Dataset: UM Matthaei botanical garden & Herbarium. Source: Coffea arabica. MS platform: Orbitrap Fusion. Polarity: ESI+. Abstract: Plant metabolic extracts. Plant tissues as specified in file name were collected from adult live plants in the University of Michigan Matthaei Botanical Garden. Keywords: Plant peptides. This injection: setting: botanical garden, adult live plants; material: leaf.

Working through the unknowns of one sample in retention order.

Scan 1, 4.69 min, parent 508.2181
55.0550=0.041 = C4H7+
57.0707=0.141 = C4H9+
87.0810=1.000 = C5H11O+
165.0548=0.060 = C9H9O3+
221.1176=0.078 = C13H17O3+
303.0866=0.061 = C16H15O6+
317.1018=0.154 = C17H17O6+
403.1756=0.041 = C22H27O7+
Ion C25H34NO10+, likely [M+NH4]+ of C25H30O10; structure open. This scan alone may not settle the call. Confidence 0.90.

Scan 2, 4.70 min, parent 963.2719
123.0445=0.358 = C7H7O2+
127.0393=0.325 = C6H7O3+
135.0442=0.602 = C8H7O2+
139.0391=1.000 = C7H7O3+
151.0389=0.360 = C8H7O3+
163.0388=0.432 = C9H7O3+
247.0602=0.499 = C13H11O5+
271.0599=0.452 = C15H11O5+
289.0711=0.574 = C15H13O6+
367.1179=0.294 = C21H19O6+
Ion C44H51O24+, likely [M+H]+ of C44H50O24; structure open. This scan alone may not settle the call. Confidence 0.75.
Possible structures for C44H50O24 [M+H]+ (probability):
COc1cc(C=CC(=O)OCC2OC(OC3C(Oc4c(-c5ccc(O)c(OC)c5)oc5cc(O)cc(O)c5c4=O)OC(COC4OC(C)C(O)C(O)C4O)C(O)C3O)C(O)C(O)C2O)ccc1O, p=5%
COc1cc(C=CC(=O)OCC2OC(OC3C(Oc4c(-c5ccc(O)c(OC)c5)oc5cc(OC6OC(C)C(O)C(O)C6O)cc(O)c5c4=O)OC(CO)C(O)C3O)C(O)C(O)C2O)ccc1O, p=4%
COc1cc(C=CC(=O)OCC2OC(Oc3cc(O)c4c(=O)c(OC5OC(COC6OC(C)C(O)C(O)C6O)C(O)C(O)C5O)c(-c5ccc(O)c(OC)c5)oc4c3)C(O)C(O)C2O)ccc1O (in silico), p=3%
other, p=88%

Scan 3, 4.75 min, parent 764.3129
153.0546=1.000 = C8H9O3+
167.0699=0.083 = C9H11O3+
247.0965=0.115 = C14H15O4+
307.0969=0.175 = C19H15O4+
325.1067=0.745 = C19H17O5+
339.1225=0.438 = C20H19O5+
341.1384=0.071 = C20H21O5+
351.1237=0.078 = C21H19O5+
357.1330=0.923 = C20H21O6+
369.1330=0.122 = C21H21O6+
Tentatively COc1cc(C(O)C(CO)Oc2c(OC)cc(C3Oc4c(OC)cc(C=CCO)cc4C3COC3OC(CO)C(O)C(O)C3O)cc2OC)ccc1O or a related isomer (C37H46O16, [M+NH4]+). Confidence 0.50.
Possible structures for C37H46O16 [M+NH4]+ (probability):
COc1cc(C(O)C(CO)Oc2c(OC)cc(C3Oc4c(OC)cc(C=CCO)cc4C3COC3OC(CO)C(O)C(O)C3O)cc2OC)ccc1O, p=13%
COc1cc(C(O)C(CO)Oc2c(OC)cc(C3Oc4c(OC)cc(C=CCO)cc4C3CO)cc2OC)ccc1OC1OC(CO)C(O)C(O)C1O (in silico), p=3%
other, p=84%

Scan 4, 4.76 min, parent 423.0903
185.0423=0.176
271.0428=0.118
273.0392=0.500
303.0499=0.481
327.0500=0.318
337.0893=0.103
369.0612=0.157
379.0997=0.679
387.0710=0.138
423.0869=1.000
Precursor loses CO2 to 379.0997, C3H2O3 to 337.0893. Candidate ion formulas, none certain: C17H20NaO11+ (score 0.43, explains 82%).

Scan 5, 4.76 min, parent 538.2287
85.0289=0.088 = C4H5O2+
137.0597=0.802 = C8H9O2+
161.0597=0.127 = C10H9O2+
163.0753=0.333 = C10H11O2+
175.0753=1.000 = C11H11O2+
193.0860=0.083 = C11H13O3+
279.1017=0.139 = C18H15O3+
291.1010=0.087 = C19H15O3+
311.1277=0.378 = C19H19O4+
323.1278=0.234
Tentatively COc1cc(C2Oc3c(OC)cc(C=CCO)cc3C2COC2OC(CO)C(O)C(O)C2O)ccc1O or a related isomer (C26H32O11, [M+NH4]+). Likely class: 2-arylbenzofuran flavonoids. Confidence 0.52.
Possible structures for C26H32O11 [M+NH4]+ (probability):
Dehydrodiconiferyl alcohol 4-O-beta-D-glucopyranoside, COc1cc(C2Oc3c(OC)cc(C=CCO)cc3C2CO)ccc1OC1OC(CO)C(O)C(O)C1O, p=30%
COc1cc(C2Oc3c(OC)cc(C=CCO)cc3C2COC2OC(CO)C(O)C(O)C2O)ccc1O, p=5%
COc1cc(C2Oc3c(OC)cc(C=CCOC4OC(CO)C(O)C(O)C4O)cc3C2CO)ccc1O, p=5%
other, p=60%

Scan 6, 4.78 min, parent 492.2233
57.0707=0.106 = C4H9+
87.0810=1.000 = C5H11O+
165.0550=0.055 = C9H9O3+
221.1161=0.044
303.0879=0.064
317.1019=0.139 = C17H17O6+
403.1761=0.049 = C22H27O7+
Ion C25H34NO9+, likely [M+NH4]+ of C25H30O9; structure open. This scan alone may not settle the call. Confidence 0.88.
Possible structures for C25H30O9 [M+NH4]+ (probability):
COc1cc(C(OC(C)=O)C(C)Oc2c(OC)cc(C=CC=O)cc2OC)cc(OC)c1OC (in silico), p=15%
other, p=85%

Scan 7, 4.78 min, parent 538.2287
85.0290=0.085 = C4H5O2+
137.0597=0.947 = C8H9O2+
161.0600=0.120 = C10H9O2+
163.0753=0.323 = C10H11O2+
175.0753=1.000 = C11H11O2+
187.0754=0.091 = C12H11O2+
279.1009=0.161 = C18H15O3+
291.1013=0.111 = C19H15O3+
311.1274=0.479 = C19H19O4+
323.1281=0.255
Tentatively COc1cc(C2Oc3c(OC)cc(C=CCO)cc3C2COC2OC(CO)C(O)C(O)C2O)ccc1O or a related isomer (C26H32O11, [M+NH4]+). Likely class: 2-arylbenzofuran flavonoids. Confidence 0.52.
Possible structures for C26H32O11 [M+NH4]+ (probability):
Dehydrodiconiferyl alcohol 4-O-beta-D-glucopyranoside, COc1cc(C2Oc3c(OC)cc(C=CCO)cc3C2CO)ccc1OC1OC(CO)C(O)C(O)C1O, p=30%
COc1cc(C2Oc3c(OC)cc(C=CCO)cc3C2COC2OC(CO)C(O)C(O)C2O)ccc1O, p=5%
COc1cc(C2Oc3c(OC)cc(C=CCOC4OC(CO)C(O)C(O)C4O)cc3C2CO)ccc1O, p=5%
other, p=60%

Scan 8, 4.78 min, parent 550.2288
55.0551=0.045 = C4H7+
57.0707=0.124 = C4H9+
87.0809=1.000 = C5H11O+
165.0544=0.057 = C9H9O3+
221.1170=0.075 = C13H17O3+
251.1279=0.042 = C14H19O4+
303.0860=0.088 = C16H15O6+
317.1016=0.167 = C17H17O6+
403.1750=0.054 = C22H27O7+
Best ion formula, uncertain: C27H36NO11+. This scan alone may not settle the call. Confidence 0.82.

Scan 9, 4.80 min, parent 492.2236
57.0706=0.120 = C4H9+
87.0810=1.000 = C5H11O+
165.0545=0.074 = C9H9O3+
221.1170=0.064 = C13H17O3+
303.0860=0.100 = C16H15O6+
317.1020=0.142 = C17H17O6+
403.1747=0.046 = C22H27O7+
Best ion formula, uncertain: C25H34NO9+. This scan alone may not settle the call. Confidence 0.90.

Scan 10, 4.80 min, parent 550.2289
57.0707=0.121 = C4H9+
87.0810=1.000 = C5H11O+
165.0545=0.043 = C9H9O3+
221.1172=0.065 = C13H17O3+
303.0861=0.079 = C16H15O6+
317.1022=0.177 = C17H17O6+
403.1752=0.062 = C22H27O7+
Best ion formula, uncertain: C27H36NO11+. This scan alone may not settle the call. Confidence 0.80.

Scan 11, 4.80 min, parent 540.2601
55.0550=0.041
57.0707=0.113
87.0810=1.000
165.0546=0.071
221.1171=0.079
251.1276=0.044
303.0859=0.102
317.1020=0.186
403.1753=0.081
Candidate ion formulas, none certain: C30H38NO8+ (score 0.70, explains 83%). Assuming C30H38NO8+: fragments: 403.1753 C22H27O7+, 317.1020 C17H17O6+, 303.0859 C16H15O6+, 251.1276 C14H19O4+, 221.1171 C13H17O3+, 165.0546 C9H9O3+, 87.0810 C5H11O+, 57.0707 C4H9+, 55.0550 C4H7+.

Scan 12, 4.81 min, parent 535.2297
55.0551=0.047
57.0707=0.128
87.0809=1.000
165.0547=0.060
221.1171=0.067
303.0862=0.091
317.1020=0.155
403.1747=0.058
By mass alone: 87.0809 C5H11O+. Candidate ion formulas, none certain: C29H36NaO8+ (score 0.33, explains 84%).

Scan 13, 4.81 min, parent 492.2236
55.0550=0.058 = C4H7+
57.0706=0.146 = C4H9+
87.0809=1.000 = C5H11O+
165.0546=0.067 = C9H9O3+
221.0806=0.073 = C12H13O4+
221.1176=0.056 = C13H17O3+
303.0855=0.098 = C16H15O6+
317.1022=0.147 = C17H17O6+
373.1642=0.045 = C21H25O6+
Best ion formula, uncertain: C25H34NO9+. This scan alone may not settle the call. Confidence 0.89.

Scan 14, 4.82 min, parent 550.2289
57.0706=0.132 = C4H9+
87.0809=1.000 = C5H11O+
115.0391=0.078 = C5H7O3+
133.0496=0.056 = C5H9O4+
165.0547=0.070 = C9H9O3+
221.1176=0.064 = C13H17O3+
239.0950=0.065
303.0869=0.103 = C16H15O6+
317.1027=0.186 = C17H17O6+
403.1765=0.085 = C22H27O7+
Best ion formula, uncertain: C27H36NO11+. This scan alone may not settle the call. Confidence 0.81.

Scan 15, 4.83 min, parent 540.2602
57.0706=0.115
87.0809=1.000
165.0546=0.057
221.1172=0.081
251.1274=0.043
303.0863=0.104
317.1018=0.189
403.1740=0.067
Candidate ion formulas, none certain: C30H38NO8+ (score 0.52, explains 85%); C25H43NNaO8S+ (score 0.11, explains 85%). Assuming C30H38NO8+: fragments: 403.1740 C22H27O7+, 317.1018 C17H17O6+, 303.0863 C16H15O6+, 251.1274 C14H19O4+, 221.1172 C13H17O3+, 165.0546 C9H9O3+, 87.0809 C5H11O+, 57.0706 C4H9+.

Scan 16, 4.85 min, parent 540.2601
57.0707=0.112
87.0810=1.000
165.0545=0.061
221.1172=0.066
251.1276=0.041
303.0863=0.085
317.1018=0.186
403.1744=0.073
Candidate ion formulas, none certain: C30H38NO8+ (score 0.67, explains 86%). Assuming C30H38NO8+: fragment formulas: 403.1744 C22H27O7+, 317.1018 C17H17O6+, 303.0863 C16H15O6+, 251.1276 C14H19O4+, 221.1172 C13H17O3+, 165.0545 C9H9O3+, 87.0810 C5H11O+, 57.0707 C4H9+.

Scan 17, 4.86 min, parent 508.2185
57.0706=0.125 = C4H9+
87.0809=1.000 = C5H11O+
165.0546=0.056 = C9H9O3+
219.1013=0.113 = C13H15O3+
221.1173=0.075 = C13H17O3+
303.0858=0.074 = C16H15O6+
317.1020=0.147 = C17H17O6+
Ion C25H34NO10+, likely [M+NH4]+ of C25H30O10; structure open. This scan alone may not settle the call. Confidence 0.84.

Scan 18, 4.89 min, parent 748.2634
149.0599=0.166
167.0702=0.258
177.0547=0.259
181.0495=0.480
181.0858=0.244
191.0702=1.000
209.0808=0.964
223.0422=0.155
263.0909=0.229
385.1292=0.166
Candidate ion formulas, none certain: C36H46NO14S+ (score 0.13, explains 95%); C32H46NO19+ (score 0.11, explains 95%).

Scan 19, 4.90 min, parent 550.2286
55.0551=0.041 = C4H7+
57.0706=0.115 = C4H9+
87.0810=1.000 = C5H11O+
165.0549=0.053 = C9H9O3+
317.1024=0.123 = C17H17O6+
403.1766=0.085 = C22H27O7+
Best ion formula, uncertain: C27H36NO11+. This scan alone may not settle the call. Confidence 0.75.

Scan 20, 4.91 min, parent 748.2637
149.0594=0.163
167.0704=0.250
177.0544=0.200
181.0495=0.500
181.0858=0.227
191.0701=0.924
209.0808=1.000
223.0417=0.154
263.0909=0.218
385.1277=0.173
Candidate ion formulas, none certain: C36H46NO14S+ (score 0.46, explains 100%).

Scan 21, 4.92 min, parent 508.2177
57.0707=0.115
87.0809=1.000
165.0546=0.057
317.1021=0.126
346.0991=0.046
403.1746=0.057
Candidate ion formulas, none certain: C25H34NO10+ (score 0.72, explains 79%). Top candidate: [M+NH4]+ of C25H30O10. Assuming C25H34NO10+: assigned ions: 403.1746 C22H27O7+, 317.1021 C17H17O6+, 165.0546 C9H9O3+, 87.0809 C5H11O+, 57.0707 C4H9+.

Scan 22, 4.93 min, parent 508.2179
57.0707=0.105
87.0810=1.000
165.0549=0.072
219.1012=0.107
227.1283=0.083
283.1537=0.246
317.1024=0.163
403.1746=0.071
Candidate ion formulas, none certain: C25H34NO10+ (score 0.81, explains 79%). Top candidate: [M+NH4]+ of C25H30O10. Assuming C25H34NO10+: fragments: 403.1746 C22H27O7+, 317.1024 C17H17O6+, 283.1537 C15H23O5+, 227.1283 C12H19O4+, 219.1012 C13H15O3+, 165.0549 C9H9O3+, 87.0810 C5H11O+, 57.0707 C4H9+.

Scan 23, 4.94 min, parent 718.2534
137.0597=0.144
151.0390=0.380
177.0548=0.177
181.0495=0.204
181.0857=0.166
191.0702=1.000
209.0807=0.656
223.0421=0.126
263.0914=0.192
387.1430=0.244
Candidate ion formulas, none certain: C29H45NNaO18+ (score 0.21, explains 95%).

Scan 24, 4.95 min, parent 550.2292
55.0549=0.046 = C4H7+
57.0707=0.121 = C4H9+
87.0809=1.000 = C5H11O+
115.0391=0.072 = C5H7O3+
133.0496=0.083 = C5H9O4+
203.1790=0.103 = C15H23+
221.1165=0.085 = C13H17O3+
303.0855=0.100 = C16H15O6+
317.1013=0.205 = C17H17O6+
403.1753=0.061 = C22H27O7+
Best ion formula, uncertain: C27H36NO11+. This scan alone may not settle the call. Confidence 0.77.

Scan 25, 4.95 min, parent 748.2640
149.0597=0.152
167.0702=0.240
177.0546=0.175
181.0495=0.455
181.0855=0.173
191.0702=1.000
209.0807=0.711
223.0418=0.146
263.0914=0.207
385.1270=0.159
Candidate ion formulas, none certain: C32H46NO19+ (score 0.32, explains 100%).

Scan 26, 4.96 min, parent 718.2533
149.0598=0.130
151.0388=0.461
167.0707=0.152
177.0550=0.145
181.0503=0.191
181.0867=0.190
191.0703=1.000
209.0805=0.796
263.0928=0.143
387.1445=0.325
By mass alone: 167.0707 C9H11O3+.

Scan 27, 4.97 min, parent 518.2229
87.0810=0.121 = C5H11O+
163.0389=1.000 = C9H7O3+
164.0423=0.578
207.1014=0.287 = C12H15O3+
320.0856=0.044
500.1282=0.050
Best ion formula, uncertain: C23H36NO12+. Confidence 0.76.

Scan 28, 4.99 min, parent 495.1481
163.0392=0.045 = C9H7O3+
176.0830=0.224 = C11H12O2+•
207.1016=1.000 = C12H15O3+
287.0375=0.099 = C9H12NaO9+
451.1553=0.044
Ion C21H28NaO12+, likely [M+Na]+ of C21H28O12; structure open. Likely class: Fatty Acyls. Confidence 0.71.

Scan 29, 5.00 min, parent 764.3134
137.0598=0.166 = C8H9O2+
151.0391=0.490 = C8H7O3+
167.0706=0.076 = C9H11O3+
181.0487=0.123 = C9H9O4+
191.0702=1.000 = C11H11O3+
209.0810=0.079 = C11H13O4+
263.0913=0.202 = C14H15O5+
355.1174=0.161 = C20H19O6+
369.1346=0.118 = C21H21O6+
387.1433=0.506 = C21H23O7+
Tentatively COc1cc(C2OC(c3cc(OC)c(OC(CO)C(O)c4ccc(OC5OC(CO)C(O)C(O)C5O)c(OC)c4)c(OC)c3)C3COCC23)ccc1O or a related isomer (C37H46O16, [M+NH4]+). Likely class: Lignan glycosides. Confidence 0.52.

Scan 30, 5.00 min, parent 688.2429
137.0598=0.136 = C8H9O2+
151.0390=0.472 = C8H7O3+
167.0704=0.070 = C9H11O3+
181.0490=0.104 = C9H9O4+
191.0703=1.000 = C11H11O3+
193.0319=0.076 = C10H9O2S+
209.0810=0.051 = C11H13O4+
263.0916=0.160 = C14H15O5+
355.1183=0.106 = C20H19O6+
387.1436=0.306 = C21H23O7+
Best ion formula, uncertain: C34H42NO12S+. Confidence 0.53.
